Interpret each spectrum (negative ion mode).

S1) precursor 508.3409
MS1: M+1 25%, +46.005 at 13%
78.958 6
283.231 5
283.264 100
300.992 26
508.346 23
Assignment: Best ion formula, uncertain: C25H51NO7P-. Another ion of the same compound would help confirm this. RT 10.3 min. CE 40.

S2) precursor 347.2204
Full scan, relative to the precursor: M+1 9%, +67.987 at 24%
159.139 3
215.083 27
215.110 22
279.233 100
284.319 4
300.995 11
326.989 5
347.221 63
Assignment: Best ion formula, uncertain: C21H31O4-. RT 10.3 min. CE 40.

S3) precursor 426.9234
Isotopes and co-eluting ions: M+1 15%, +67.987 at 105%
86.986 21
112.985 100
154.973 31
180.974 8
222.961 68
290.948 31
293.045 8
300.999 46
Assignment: Reads as inorganic or metal-containing ion. Confidence 0.80. RT 10.2 min. CE 40.

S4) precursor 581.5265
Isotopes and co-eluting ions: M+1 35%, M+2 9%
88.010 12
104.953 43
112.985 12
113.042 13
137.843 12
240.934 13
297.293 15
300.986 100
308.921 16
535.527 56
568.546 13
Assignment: Best ion formula, uncertain: C35H69N2O4-. Another ion of the same compound would help confirm this. Much of the strong signal is not assigned to this ion. RT 10.2 min. CE 40.

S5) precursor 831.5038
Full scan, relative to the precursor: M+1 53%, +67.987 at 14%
78.958 100 O3P-
96.969 20 H2O4P-
152.985 7
152.995 32 C3H6O5P-
223.004 9
241.012 56
255.233 90
277.217 57
281.249 33
282.254 15
300.970 8
301.003 13
326.900 6
391.228 7
450.927 7
Assignment: Ion C43H76O13P-, likely [M-H]- of C43H77O13P; structure open. Class: Glycerophospholipids. This scan alone may not settle the call. Confidence 0.89. RT 10.2 min. CE 40.

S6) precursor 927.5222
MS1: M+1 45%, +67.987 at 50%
274.839 34
300.972 100 C8H7NaO9P-
301.013 65
584.761 36
Assignment: A weak lead: PI 36:3, C45H81O13P, [M-H+HCOONa]-. Another ion of the same compound would help confirm this. Confidence 0.57. RT 10.2 min. CE 40.

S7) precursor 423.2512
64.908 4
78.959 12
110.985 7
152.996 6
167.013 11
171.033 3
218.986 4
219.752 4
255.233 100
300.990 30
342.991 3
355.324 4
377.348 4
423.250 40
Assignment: Best ion formula, uncertain: C20H40O7P-. Another ion of the same compound would help confirm this. The spectrum may be mixed. RT 10.3 min. CE 40.

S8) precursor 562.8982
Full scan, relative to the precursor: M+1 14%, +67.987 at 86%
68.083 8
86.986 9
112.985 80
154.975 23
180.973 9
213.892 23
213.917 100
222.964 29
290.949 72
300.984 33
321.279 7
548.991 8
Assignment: Reads as inorganic or metal-containing ion. Confidence 0.65. RT 10.3 min. CE 40.

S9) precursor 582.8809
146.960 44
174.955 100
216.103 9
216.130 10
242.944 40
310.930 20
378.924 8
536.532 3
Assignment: Reads as inorganic or metal-containing ion. Confidence 0.80. The spectrum may be mixed. RT 10.3 min. CE 40.

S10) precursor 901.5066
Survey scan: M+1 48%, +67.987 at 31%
67.053 12
78.958 67 O3P-
96.970 17 H2O4P-
107.990 13
141.957 15
152.996 30
233.227 15 C17H29-
241.013 22
255.232 77
279.237 56
288.145 16
300.982 100
388.070 18
710.129 30
833.515 84 C43H78O13P- (loss of CHNaO2)
Assignment: A weak lead: PI 34:2, C43H79O13P, [M-H+HCOONa]-. Another ion of the same compound would help confirm this. Confidence 0.69. RT 10.3 min. CE 40.

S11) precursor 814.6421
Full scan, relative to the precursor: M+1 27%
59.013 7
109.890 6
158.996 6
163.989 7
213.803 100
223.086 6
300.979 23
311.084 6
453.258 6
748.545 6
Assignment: Best ion formula, uncertain: C46H88NO10-. Much of the strong signal is not assigned to this ion. RT 10.2 min. CE 40.

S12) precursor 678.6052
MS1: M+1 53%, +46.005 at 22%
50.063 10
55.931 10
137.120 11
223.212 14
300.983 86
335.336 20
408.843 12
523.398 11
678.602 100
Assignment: Best ion formula, uncertain: C42H80NO5-. This scan alone may not settle the call. Much of the strong signal is not assigned to this ion. RT 10.2 min. CE 40.

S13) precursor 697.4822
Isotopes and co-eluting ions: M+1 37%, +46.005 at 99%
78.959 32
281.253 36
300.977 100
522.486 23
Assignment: Best ion formula, uncertain: C39H70O8P-. This scan alone may not settle the call. Much of the strong signal is not assigned to this ion. RT 10.2 min. CE 40.

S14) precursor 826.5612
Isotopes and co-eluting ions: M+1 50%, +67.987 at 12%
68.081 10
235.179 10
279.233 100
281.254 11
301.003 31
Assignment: Ion formula C45H81NO10P-; adduct and structure open. RT 10.2 min. CE 40.

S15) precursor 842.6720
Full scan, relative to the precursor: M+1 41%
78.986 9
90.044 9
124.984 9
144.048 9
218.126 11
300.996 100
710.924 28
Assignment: Best ion formula, uncertain: C48H92NO10-. RT 10.2 min. CE 40.

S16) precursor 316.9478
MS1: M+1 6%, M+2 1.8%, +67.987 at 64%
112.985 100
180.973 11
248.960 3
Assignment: Probably not a sample metabolite as such: salt cluster ion, C5HO6F6Na2-. Confidence 0.95. RT 10.3 min. CE 40.

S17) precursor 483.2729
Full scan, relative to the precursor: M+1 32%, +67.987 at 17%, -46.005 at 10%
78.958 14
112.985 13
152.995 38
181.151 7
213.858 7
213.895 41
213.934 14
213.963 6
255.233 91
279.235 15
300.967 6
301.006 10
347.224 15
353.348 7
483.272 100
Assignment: Ion formula C22H44O9P-; adduct and structure open. RT 10.3 min. CE 40.

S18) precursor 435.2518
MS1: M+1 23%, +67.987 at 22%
78.958 44 O3P-
94.888 3
96.969 8 H2O4P-
152.995 100 C3H6O5P-
299.264 4
300.965 7
301.006 22
326.986 7
Assignment: Ion C21H40O7P-, likely [M-H]- of C21H41O7P; structure open. Confidence 0.98. RT 10.3 min. CE 40.

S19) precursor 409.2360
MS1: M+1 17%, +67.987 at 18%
78.958 44 O3P-
96.969 4 H2O4P-
152.995 100 C3H6O5P-
194.988 5
214.035 4
255.234 5
301.000 36
341.312 14
353.763 4
409.240 31
Assignment: Probably LPA 16:0, C19H39O7P, as [M-H]-. Confidence 0.81. RT 10.3 min. CE 40.

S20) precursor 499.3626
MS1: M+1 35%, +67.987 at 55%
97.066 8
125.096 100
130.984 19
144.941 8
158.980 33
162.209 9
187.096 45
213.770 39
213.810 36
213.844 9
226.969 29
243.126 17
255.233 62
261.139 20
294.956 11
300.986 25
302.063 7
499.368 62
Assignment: No formula scored well. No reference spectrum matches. RT 10.2 min. CE 40.

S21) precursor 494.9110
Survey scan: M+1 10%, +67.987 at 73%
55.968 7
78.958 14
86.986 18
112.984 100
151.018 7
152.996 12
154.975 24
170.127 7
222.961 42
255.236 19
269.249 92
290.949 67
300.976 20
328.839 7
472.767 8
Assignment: Reads as inorganic or metal-containing ion. Confidence 0.80. RT 10.2 min. CE 40.

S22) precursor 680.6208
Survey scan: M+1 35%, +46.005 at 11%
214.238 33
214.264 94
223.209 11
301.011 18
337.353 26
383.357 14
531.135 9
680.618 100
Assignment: Best ion formula, uncertain: C42H82NO5-. Much of the strong signal is not assigned to this ion. RT 10.2 min. CE 40.

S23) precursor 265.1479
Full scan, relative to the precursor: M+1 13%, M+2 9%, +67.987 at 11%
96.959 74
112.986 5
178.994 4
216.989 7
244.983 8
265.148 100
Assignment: Tentative formulas, best first: C12H25O4S-, score 0.54. If right, neutral C12H26O4S, [M-H]-. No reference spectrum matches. RT 10.2 min. CE 40.

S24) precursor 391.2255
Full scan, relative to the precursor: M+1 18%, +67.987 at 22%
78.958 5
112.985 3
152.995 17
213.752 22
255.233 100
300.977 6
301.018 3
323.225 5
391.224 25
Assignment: Ion formula C19H36O6P-; adduct and structure open. Another ion of the same compound would help confirm this. RT 10.3 min. CE 40.

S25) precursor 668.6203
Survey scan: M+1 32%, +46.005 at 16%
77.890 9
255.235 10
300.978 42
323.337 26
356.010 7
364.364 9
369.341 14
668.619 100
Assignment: Best ion formula, uncertain: C41H82NO5-. RT 10.2 min. CE 40.

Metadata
Species: Triticum aestivum
Instrument: Thermo Q Exactive HF-X Orbitrap
Study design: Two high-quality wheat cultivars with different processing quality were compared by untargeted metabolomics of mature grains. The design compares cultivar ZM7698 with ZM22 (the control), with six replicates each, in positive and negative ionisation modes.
Strain: Zhoumai 22
Method: negative polarity, C18
Extract: 80% methanol
Material: grain
Sample metadata: chromatography: Reversed phase; Thermo Hypersil GOLD C18 (100 x 2.1mm, 1.9um)
Dataset: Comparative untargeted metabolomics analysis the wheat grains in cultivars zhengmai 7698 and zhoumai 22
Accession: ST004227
